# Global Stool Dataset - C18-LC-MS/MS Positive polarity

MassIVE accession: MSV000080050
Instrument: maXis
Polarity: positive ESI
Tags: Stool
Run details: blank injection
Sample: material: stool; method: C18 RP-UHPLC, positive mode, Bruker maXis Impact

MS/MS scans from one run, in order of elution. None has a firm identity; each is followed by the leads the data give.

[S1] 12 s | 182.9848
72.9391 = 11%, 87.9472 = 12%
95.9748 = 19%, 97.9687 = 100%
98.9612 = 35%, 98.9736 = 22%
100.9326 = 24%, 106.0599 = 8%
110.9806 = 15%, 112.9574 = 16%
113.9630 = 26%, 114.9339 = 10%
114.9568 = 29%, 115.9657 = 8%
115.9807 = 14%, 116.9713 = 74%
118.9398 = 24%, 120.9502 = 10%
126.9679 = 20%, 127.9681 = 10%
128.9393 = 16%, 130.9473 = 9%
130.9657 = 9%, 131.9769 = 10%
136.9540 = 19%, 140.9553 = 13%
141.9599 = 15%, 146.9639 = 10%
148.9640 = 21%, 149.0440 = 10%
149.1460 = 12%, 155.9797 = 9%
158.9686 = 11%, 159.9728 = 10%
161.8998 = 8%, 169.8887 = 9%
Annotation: Reads as inorganic or metal-containing ion.

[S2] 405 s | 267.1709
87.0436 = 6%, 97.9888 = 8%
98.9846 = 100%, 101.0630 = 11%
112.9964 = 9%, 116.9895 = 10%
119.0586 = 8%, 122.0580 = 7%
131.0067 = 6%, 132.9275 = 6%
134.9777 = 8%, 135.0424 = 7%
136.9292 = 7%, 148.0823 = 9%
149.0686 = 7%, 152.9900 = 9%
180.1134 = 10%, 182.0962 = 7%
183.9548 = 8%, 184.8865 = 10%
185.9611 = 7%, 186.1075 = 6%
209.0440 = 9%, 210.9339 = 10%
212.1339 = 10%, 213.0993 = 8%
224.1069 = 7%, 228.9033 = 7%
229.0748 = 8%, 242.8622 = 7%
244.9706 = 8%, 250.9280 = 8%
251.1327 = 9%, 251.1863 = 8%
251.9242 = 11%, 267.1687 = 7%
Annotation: Tentative composition C12H28O4P+.

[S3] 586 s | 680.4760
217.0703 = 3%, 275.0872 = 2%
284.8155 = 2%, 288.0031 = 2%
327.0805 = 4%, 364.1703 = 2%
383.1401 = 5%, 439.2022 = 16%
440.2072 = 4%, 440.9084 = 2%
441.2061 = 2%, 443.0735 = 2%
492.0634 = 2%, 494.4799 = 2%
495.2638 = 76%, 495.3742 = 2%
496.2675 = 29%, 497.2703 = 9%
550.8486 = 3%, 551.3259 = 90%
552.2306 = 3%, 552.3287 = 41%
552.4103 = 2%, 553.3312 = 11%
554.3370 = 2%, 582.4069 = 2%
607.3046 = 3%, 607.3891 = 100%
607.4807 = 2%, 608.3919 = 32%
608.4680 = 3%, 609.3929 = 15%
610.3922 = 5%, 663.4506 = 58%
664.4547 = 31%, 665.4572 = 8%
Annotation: Mass differences fit NH3 to 663.4506. Likely Tris(2,4-di-tert-butylphenyl)phosphate, CC(C)(C)c1ccc(OP(=O)(Oc2ccc(C(C)(C)C)cc2C(C)(C)C)Oc2ccc(C(C)(C)C)cc2C(C)(C)C)c(C(C)(C)C)c1 (C42H63O4P, [M+NH4]+).
Possible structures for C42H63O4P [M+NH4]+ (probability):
Tris(2,4-di-tert-butylphenyl)phosphate, CC(C)(C)c1ccc(OP(=O)(Oc2ccc(C(C)(C)C)cc2C(C)(C)C)Oc2ccc(C(C)(C)C)cc2C(C)(C)C)c(C(C)(C)C)c1, p=74%
something else, p=26%

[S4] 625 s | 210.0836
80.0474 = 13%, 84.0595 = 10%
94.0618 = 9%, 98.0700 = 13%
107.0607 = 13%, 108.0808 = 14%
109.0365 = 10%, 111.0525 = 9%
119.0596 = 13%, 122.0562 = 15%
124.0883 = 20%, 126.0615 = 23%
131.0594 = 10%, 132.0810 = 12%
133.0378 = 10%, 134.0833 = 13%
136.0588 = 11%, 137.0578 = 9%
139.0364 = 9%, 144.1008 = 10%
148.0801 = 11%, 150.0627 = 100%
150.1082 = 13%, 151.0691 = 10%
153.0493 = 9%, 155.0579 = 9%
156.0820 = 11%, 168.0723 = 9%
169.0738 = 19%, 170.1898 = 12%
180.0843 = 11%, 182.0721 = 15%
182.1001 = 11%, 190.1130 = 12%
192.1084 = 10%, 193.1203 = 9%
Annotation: Mass differences fit C2H4O2 to 150.0627. By mass alone: 132.0810 C9H10N+. No confident formula. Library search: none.

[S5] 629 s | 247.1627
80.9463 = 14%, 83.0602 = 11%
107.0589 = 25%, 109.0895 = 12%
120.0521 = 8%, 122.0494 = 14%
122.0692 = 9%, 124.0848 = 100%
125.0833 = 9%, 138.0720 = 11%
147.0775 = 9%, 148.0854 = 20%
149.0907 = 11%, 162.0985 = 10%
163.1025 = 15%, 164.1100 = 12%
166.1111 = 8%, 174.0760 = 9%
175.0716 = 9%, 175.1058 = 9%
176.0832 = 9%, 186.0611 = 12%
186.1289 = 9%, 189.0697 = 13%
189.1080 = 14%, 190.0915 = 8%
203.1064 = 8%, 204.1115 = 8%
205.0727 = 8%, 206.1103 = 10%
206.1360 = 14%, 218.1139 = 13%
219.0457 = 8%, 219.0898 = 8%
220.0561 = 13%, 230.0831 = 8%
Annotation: The ion at 124.0848 would be the monomer if this is a proton-bound dimer. By mass alone: 149.0907 C5H13N2O3+. No confident formula. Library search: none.

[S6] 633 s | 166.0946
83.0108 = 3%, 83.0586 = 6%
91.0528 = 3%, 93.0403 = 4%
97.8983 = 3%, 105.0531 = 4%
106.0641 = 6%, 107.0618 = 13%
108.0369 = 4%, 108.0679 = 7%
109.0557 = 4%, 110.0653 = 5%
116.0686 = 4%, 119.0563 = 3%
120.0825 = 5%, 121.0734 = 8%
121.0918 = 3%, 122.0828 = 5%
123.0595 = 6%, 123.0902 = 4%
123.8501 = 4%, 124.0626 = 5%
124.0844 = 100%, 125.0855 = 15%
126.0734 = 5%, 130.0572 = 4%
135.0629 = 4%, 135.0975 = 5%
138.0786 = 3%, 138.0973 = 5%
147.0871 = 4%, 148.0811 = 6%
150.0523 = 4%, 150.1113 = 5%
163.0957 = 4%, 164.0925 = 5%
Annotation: Mass differences fit C2H2O to 124.0844. Tentative formulas, best first: C6H13N3NaO+ (35% of fragment height). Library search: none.

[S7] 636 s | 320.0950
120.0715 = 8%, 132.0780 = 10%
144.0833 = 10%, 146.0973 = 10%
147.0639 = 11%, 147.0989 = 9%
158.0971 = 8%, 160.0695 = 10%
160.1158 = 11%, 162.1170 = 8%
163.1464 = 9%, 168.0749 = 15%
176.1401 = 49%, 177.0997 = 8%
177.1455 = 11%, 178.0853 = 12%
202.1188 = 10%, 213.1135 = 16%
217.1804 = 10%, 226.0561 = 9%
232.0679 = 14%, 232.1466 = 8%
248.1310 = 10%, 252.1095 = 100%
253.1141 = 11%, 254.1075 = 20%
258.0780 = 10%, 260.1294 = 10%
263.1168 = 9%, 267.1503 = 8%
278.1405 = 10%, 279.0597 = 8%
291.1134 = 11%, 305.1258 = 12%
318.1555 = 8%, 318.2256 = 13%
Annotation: By mass alone: 158.0971 C11H12N+, 146.0973 C10H12N+. No confident formula. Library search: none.
